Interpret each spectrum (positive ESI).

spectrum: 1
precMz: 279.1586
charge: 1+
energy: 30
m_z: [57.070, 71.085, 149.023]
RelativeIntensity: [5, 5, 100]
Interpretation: Tentatively MEHP, CCCCC(CC)COC(=O)c1ccccc1C(=O)O (C16H22O4, [M+H]+). tR 1211 s.
Structure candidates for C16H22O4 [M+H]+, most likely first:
MEHP, CCCCC(CC)COC(=O)c1ccccc1C(=O)O, p=0.66
Octyl hydrogen phthalate, CCCCCCCCOC(=O)c1ccccc1C(=O)O, p=0.04
something else, p=0.30
Annotated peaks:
57.070 = C4H9+
71.085 = C5H11+
149.023 = C8H5O3+

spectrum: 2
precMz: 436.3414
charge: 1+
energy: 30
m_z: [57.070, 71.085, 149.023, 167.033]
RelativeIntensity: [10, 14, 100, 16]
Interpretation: Likely formula C26H42O4 ([M+NH4]+, ion C26H46NO4+). tR 1212 s.
Structure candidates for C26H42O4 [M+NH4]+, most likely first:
Dinonyl phthalate, CCCCCCCCCOC(=O)c1ccccc1C(=O)OCCCCCCCCC, p=0.11
Octyl decyl phthalate, CCCCCCCCCCOC(=O)c1ccccc1C(=O)OCCCCCCCC, p=0.05
1-O-heptyl 2-O-undecyl benzene-1,2-dicarboxylate, CCCCCCCCCCCOC(=O)c1ccccc1C(=O)OCCCCCCC, p=0.04
bis(2-ethylheptyl) benzene-1,2-dicarboxylate, CCCCCC(CC)COC(=O)c1ccccc1C(=O)OCC(CC)CCCCC, p=0.03
something else, p=0.77
Annotated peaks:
57.070 = C4H9+
71.085 = C5H11+
149.023 = C8H5O3+
167.033 = C8H7O4+

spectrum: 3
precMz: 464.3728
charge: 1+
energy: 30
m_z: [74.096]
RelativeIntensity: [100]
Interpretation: Tentative composition C28H50NO4+. tR 1214 s.
Annotated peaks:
74.096 = C4H12N+

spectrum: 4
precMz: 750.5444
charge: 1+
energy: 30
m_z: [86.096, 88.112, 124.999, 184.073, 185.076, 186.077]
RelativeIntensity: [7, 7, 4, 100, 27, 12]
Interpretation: Tentative composition C43H77NO7P+. The spectrum may be mixed. tR 1215 s.
Annotated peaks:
86.096 = C5H12N+
88.112 = C5H14N+
124.999 = C2H6O4P+
184.073 = C5H15NO4P+

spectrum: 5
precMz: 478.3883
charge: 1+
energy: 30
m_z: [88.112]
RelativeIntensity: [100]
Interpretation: Tentative composition C29H52NO4+. tR 1216 s.
Annotated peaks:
88.112 = C5H14N+

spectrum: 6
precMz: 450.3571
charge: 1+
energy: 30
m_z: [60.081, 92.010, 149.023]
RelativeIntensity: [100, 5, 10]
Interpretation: Ion formula C27H48NO4+; adduct and structure open. This scan alone may not settle the call. tR 1217 s.
Annotated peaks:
60.081 = C3H10N+
149.023 = C8H5O3+

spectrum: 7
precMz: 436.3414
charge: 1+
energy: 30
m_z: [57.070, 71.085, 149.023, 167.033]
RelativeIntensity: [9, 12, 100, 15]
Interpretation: Likely formula C26H42O4 ([M+NH4]+, ion C26H46NO4+). tR 1219 s.
Structure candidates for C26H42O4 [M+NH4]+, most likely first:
Dinonyl phthalate, CCCCCCCCCOC(=O)c1ccccc1C(=O)OCCCCCCCCC, p=0.11
Octyl decyl phthalate, CCCCCCCCCCOC(=O)c1ccccc1C(=O)OCCCCCCCC, p=0.05
1-O-heptyl 2-O-undecyl benzene-1,2-dicarboxylate, CCCCCCCCCCCOC(=O)c1ccccc1C(=O)OCCCCCCC, p=0.04
bis(2-ethylheptyl) benzene-1,2-dicarboxylate, CCCCCC(CC)COC(=O)c1ccccc1C(=O)OCC(CC)CCCCC, p=0.03
something else, p=0.77
Annotated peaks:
57.070 = C4H9+
71.085 = C5H11+
149.023 = C8H5O3+
167.033 = C8H7O4+

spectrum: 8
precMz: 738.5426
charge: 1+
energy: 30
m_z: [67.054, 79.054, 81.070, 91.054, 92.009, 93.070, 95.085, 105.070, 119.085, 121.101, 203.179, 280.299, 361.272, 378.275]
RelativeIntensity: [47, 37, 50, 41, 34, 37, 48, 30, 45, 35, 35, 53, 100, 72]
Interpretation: Tentative composition C42H77NO7P+. tR 1220 s.
Annotated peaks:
67.054 = C5H7+
79.054 = C6H7+
81.070 = C6H9+
91.054 = C7H7+
93.070 = C7H9+
95.085 = C7H11+
105.070 = C8H9+
119.085 = C9H11+
121.101 = C9H13+
203.179 = C15H23+
280.299 = C19H38N+
361.272 = C23H37O3+
378.275 = C19H41NO4P+

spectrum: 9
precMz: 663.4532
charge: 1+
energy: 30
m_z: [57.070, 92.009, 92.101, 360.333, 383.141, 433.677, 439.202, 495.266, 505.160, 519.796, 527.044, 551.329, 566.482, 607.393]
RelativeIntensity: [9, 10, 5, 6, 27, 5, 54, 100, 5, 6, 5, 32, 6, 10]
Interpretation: Likely Tris(2,4-di-tert-butylphenyl)phosphate, CC(C)(C)c1ccc(OP(=O)(Oc2ccc(C(C)(C)C)cc2C(C)(C)C)Oc2ccc(C(C)(C)C)cc2C(C)(C)C)c(C(C)(C)C)c1 (C42H63O4P, [M+H]+). tR 1220 s.
Structure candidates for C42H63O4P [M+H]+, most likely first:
Tris(2,4-di-tert-butylphenyl)phosphate, CC(C)(C)c1ccc(OP(=O)(Oc2ccc(C(C)(C)C)cc2C(C)(C)C)Oc2ccc(C(C)(C)C)cc2C(C)(C)C)c(C(C)(C)C)c1, p=0.76
tris(3,5-ditert-butylphenyl) phosphate, CC(C)(C)c1cc(OP(=O)(Oc2cc(C(C)(C)C)cc(C(C)(C)C)c2)Oc2cc(C(C)(C)C)cc(C(C)(C)C)c2)cc(C(C)(C)C)c1, p=0.04
something else, p=0.20
Annotated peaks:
57.070 = C4H9+ (piece *C(C)(C)C)
439.202 = C26H32O4P+
495.266 = C30H40O4P+
551.329 = C34H48O4P+

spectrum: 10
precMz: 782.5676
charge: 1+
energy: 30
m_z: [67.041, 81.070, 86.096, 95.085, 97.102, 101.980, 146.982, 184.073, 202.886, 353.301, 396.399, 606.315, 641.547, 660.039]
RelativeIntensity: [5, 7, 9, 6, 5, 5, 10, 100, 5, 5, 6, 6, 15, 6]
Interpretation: Ion formula C42H82NNaO8P+; adduct and structure open. This scan alone may not settle the call. tR 1222 s.
Annotated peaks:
81.070 = C6H9+
86.096 = C5H12N+
95.085 = C7H11+
97.102 = C7H13+
146.982 = C2H5NaO4P+
353.301 = C20H42NaO3+
641.547 = C40H74NaO4+

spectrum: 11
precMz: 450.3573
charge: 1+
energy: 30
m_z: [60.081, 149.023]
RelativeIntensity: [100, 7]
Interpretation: Ion formula C27H48NO4+; adduct and structure open. This scan alone may not settle the call. tR 1224 s.
Annotated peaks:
60.081 = C3H10N+
149.023 = C8H5O3+

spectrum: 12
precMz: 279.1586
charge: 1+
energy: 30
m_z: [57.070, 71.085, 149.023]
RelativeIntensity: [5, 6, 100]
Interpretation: Tentatively MEHP, CCCCC(CC)COC(=O)c1ccccc1C(=O)O (C16H22O4, [M+H]+). tR 1224 s.
Structure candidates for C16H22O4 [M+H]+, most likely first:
MEHP, CCCCC(CC)COC(=O)c1ccccc1C(=O)O, p=0.67
Octyl hydrogen phthalate, CCCCCCCCOC(=O)c1ccccc1C(=O)O, p=0.04
something else, p=0.29
Annotated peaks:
57.070 = C4H9+
71.085 = C5H11+
149.023 = C8H5O3+

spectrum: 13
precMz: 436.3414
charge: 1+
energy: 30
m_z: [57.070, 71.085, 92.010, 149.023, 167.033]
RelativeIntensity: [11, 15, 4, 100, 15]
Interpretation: Likely formula C26H42O4 ([M+NH4]+, ion C26H46NO4+). Likely class: Benzene and substituted derivatives. tR 1226 s.
Structure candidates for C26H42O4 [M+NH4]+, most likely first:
Dinonyl phthalate, CCCCCCCCCOC(=O)c1ccccc1C(=O)OCCCCCCCCC, p=0.11
Octyl decyl phthalate, CCCCCCCCCCOC(=O)c1ccccc1C(=O)OCCCCCCCC, p=0.05
1-O-heptyl 2-O-undecyl benzene-1,2-dicarboxylate, CCCCCCCCCCCOC(=O)c1ccccc1C(=O)OCCCCCCC, p=0.04
bis(2-ethylheptyl) benzene-1,2-dicarboxylate, CCCCCC(CC)COC(=O)c1ccccc1C(=O)OCC(CC)CCCCC, p=0.03
something else, p=0.77
Annotated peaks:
57.070 = C4H9+
71.085 = C5H11+
149.023 = C8H5O3+
167.033 = C8H7O4+

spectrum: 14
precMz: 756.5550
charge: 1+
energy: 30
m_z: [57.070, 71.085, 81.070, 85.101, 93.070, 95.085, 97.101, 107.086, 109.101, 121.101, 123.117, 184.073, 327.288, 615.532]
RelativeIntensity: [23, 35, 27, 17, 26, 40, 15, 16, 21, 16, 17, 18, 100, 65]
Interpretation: Tentative composition C42H79NO8P+. This scan alone may not settle the call. tR 1227 s.
Annotated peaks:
57.070 = C4H9+
71.085 = C5H11+
81.070 = C6H9+
85.101 = C6H13+
93.070 = C7H9+
95.085 = C7H11+
97.101 = C7H13+
107.086 = C8H11+
109.101 = C8H13+
121.101 = C9H13+
123.117 = C9H15+
184.073 = C5H15NO4P+
327.288 = C20H39O3+
615.532 = C40H71O4+

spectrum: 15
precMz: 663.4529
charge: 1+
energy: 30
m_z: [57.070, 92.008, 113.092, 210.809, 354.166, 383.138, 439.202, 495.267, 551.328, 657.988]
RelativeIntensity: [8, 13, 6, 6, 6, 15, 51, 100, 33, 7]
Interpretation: Likely Tris(2,4-di-tert-butylphenyl)phosphate, CC(C)(C)c1ccc(OP(=O)(Oc2ccc(C(C)(C)C)cc2C(C)(C)C)Oc2ccc(C(C)(C)C)cc2C(C)(C)C)c(C(C)(C)C)c1 (C42H63O4P, [M+H]+). tR 1227 s.

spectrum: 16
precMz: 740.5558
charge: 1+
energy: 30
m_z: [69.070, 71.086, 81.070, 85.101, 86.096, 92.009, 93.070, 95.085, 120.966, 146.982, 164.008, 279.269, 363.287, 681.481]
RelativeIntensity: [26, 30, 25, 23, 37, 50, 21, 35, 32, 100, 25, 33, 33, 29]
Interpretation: Likely formula C40H80NO7P ([M+Na]+, ion C40H80NNaO7P+). This scan alone may not settle the call. tR 1228 s.
Annotated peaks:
69.070 = C5H9+
71.086 = C5H11+
81.070 = C6H9+
85.101 = C6H13+
86.096 = C5H12N+
93.070 = C7H9+
95.085 = C7H11+
146.982 = C2H5NaO4P+
164.008 = C2H8NNaO4P+
279.269 = C19H35O+
363.287 = C21H40NaO3+
681.481 = C37H71NaO7P+

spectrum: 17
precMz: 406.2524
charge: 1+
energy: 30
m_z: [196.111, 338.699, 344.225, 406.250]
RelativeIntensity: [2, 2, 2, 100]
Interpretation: Ion formula C30H32N+; adduct and structure open. This scan alone may not settle the call. tR 1228 s.

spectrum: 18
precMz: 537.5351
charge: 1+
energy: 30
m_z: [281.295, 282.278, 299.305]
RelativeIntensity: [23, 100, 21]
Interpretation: Tentatively N-[2-(hexadecanoylamino)ethyl]hexadecanamide, CCCCCCCCCCCCCCCC(=O)NCCNC(=O)CCCCCCCCCCCCCCC or a related isomer (C34H68N2O2, [M+H]+). Likely class: Fatty Acyls. tR 1229 s.
Structure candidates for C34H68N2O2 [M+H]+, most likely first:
N-[2-(hexadecanoylamino)ethyl]hexadecanamide, CCCCCCCCCCCCCCCC(=O)NCCNC(=O)CCCCCCCCCCCCCCC, p=0.58
2-hexyl-N-[2-(2-hexyldecanoylamino)ethyl]decanamide, CCCCCCCCC(CCCCCC)C(=O)NCCNC(=O)C(CCCCCC)CCCCCCCC, p=0.04
something else, p=0.38
Annotated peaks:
281.295 = C18H37N2+
282.278 = C18H36NO+
299.305 = C18H39N2O+

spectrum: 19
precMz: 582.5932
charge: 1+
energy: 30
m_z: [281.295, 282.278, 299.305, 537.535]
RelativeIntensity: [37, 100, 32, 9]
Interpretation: Tentatively N-[2-(hexadecanoylamino)ethyl]octadecanamide, CCCCCCCCCCCCCCCCCC(=O)NCCNC(=O)CCCCCCCCCCCCCCC or a related isomer (C36H72N2O2, [M+NH4]+). tR 1230 s.
Structure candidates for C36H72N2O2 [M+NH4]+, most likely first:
N-[2-(hexadecanoylamino)ethyl]octadecanamide, CCCCCCCCCCCCCCCCCC(=O)NCCNC(=O)CCCCCCCCCCCCCCC, p=0.65
something else, p=0.35
Annotated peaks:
281.295 = C18H37N2+
282.278 = C18H36NO+
299.305 = C18H39N2O+
537.535 = C34H69N2O2+

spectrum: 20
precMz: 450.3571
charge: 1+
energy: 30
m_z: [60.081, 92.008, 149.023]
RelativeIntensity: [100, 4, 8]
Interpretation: Ion formula C27H48NO4+; adduct and structure open. This scan alone may not settle the call. tR 1230 s.
Annotated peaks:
60.081 = C3H10N+
149.023 = C8H5O3+

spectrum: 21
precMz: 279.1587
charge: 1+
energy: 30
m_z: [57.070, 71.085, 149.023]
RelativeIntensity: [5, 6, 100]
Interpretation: Tentatively MEHP, CCCCC(CC)COC(=O)c1ccccc1C(=O)O (C16H22O4, [M+H]+). tR 1231 s.
Structure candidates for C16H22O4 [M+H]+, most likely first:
MEHP, CCCCC(CC)COC(=O)c1ccccc1C(=O)O, p=0.66
Octyl hydrogen phthalate, CCCCCCCCOC(=O)c1ccccc1C(=O)O, p=0.04
something else, p=0.30
Annotated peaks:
57.070 = C4H9+
71.085 = C5H11+
149.023 = C8H5O3+

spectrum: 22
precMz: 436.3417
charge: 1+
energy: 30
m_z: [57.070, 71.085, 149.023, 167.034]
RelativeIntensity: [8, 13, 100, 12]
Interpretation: Likely formula C26H42O4 ([M+NH4]+, ion C26H46NO4+). tR 1233 s.
Structure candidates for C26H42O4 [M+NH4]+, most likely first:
Dinonyl phthalate, CCCCCCCCCOC(=O)c1ccccc1C(=O)OCCCCCCCCC, p=0.11
Octyl decyl phthalate, CCCCCCCCCCOC(=O)c1ccccc1C(=O)OCCCCCCCC, p=0.05
1-O-heptyl 2-O-undecyl benzene-1,2-dicarboxylate, CCCCCCCCCCCOC(=O)c1ccccc1C(=O)OCCCCCCC, p=0.04
bis(2-ethylheptyl) benzene-1,2-dicarboxylate, CCCCCC(CC)COC(=O)c1ccccc1C(=O)OCC(CC)CCCCC, p=0.03
something else, p=0.77
Annotated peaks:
57.070 = C4H9+
71.085 = C5H11+
149.023 = C8H5O3+
167.034 = C8H7O4+

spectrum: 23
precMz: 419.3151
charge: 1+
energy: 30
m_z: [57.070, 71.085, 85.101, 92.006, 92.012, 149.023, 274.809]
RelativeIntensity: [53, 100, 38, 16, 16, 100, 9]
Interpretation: Likely formula C26H42O4 ([M+H]+, ion C26H43O4+). tR 1234 s.
Structure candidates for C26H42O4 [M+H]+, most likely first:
Diisononyl phthalate, CC(C)CCCCCCOC(=O)c1ccccc1C(=O)OCCCCCCC(C)C, p=0.30
Bis(3,5,5-trimethylhexyl) phthalate, CC(CCOC(=O)c1ccccc1C(=O)OCCC(C)CC(C)(C)C)CC(C)(C)C, p=0.05
bis(2,4-dimethylheptyl) benzene-1,2-dicarboxylate, CCCC(C)CC(C)COC(=O)c1ccccc1C(=O)OCC(C)CC(C)CCC, p=0.03
something else, p=0.62
Annotated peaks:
57.070 = C4H9+
71.085 = C5H11+
85.101 = C6H13+
149.023 = C8H5O3+

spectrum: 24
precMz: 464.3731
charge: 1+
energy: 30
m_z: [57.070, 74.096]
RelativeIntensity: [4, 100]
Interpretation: Tentative composition C28H50NO4+. tR 1235 s.
Annotated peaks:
57.070 = C4H9+
74.096 = C4H12N+

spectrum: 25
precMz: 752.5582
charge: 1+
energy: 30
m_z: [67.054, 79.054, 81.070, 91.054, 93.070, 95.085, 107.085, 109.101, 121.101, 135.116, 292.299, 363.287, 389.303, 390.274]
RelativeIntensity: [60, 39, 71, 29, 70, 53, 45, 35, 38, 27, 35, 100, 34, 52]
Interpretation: Ion formula C43H79NO7P+; adduct and structure open. tR 1236 s.
Annotated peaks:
67.054 = C5H7+
79.054 = C6H7+
81.070 = C6H9+
91.054 = C7H7+
93.070 = C7H9+
95.085 = C7H11+
107.085 = C8H11+
109.101 = C8H13+
121.101 = C9H13+
135.116 = C10H15+
292.299 = C20H38N+
389.303 = C25H41O3+
390.274 = C20H41NO4P+

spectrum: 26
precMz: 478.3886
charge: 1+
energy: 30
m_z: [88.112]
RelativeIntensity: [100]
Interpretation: Tentative composition C29H52NO4+. tR 1236 s.
Annotated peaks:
88.112 = C5H14N+

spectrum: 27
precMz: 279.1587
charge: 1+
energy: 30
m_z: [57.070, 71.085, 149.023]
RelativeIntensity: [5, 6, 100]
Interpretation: Tentatively MEHP, CCCCC(CC)COC(=O)c1ccccc1C(=O)O (C16H22O4, [M+H]+). Likely class: Benzene and substituted derivatives. tR 1238 s.
Structure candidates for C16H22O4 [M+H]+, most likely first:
MEHP, CCCCC(CC)COC(=O)c1ccccc1C(=O)O, p=0.66
Octyl hydrogen phthalate, CCCCCCCCOC(=O)c1ccccc1C(=O)O, p=0.04
something else, p=0.30
Annotated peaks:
57.070 = C4H9+
71.085 = C5H11+
149.023 = C8H5O3+

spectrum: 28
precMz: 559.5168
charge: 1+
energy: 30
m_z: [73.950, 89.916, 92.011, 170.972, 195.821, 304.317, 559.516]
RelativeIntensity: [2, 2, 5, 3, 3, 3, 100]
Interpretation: Ion formula C34H68N2NaO2+; adduct and structure open. This ion alone may not settle the call. tR 1238 s.

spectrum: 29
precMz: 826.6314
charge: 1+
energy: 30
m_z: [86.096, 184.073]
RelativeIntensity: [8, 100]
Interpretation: Tentative composition C47H89NO8P+. tR 1238 s.
Annotated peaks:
86.096 = C5H12N+
184.073 = C5H15NO4P+

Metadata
Sample origin: Mus musculus
MS platform: Thermo Q Exactive Orbitrap
Preparation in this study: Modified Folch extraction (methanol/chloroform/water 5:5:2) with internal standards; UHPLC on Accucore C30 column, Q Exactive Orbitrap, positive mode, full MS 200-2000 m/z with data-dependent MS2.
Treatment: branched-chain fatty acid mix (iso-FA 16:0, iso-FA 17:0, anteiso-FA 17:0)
Genotype: wild type
Material: differentiated adipocytes (cultured cells)
Dose: 100 uM
Strain: 3T3-L1
Time: 96 h
Dataset: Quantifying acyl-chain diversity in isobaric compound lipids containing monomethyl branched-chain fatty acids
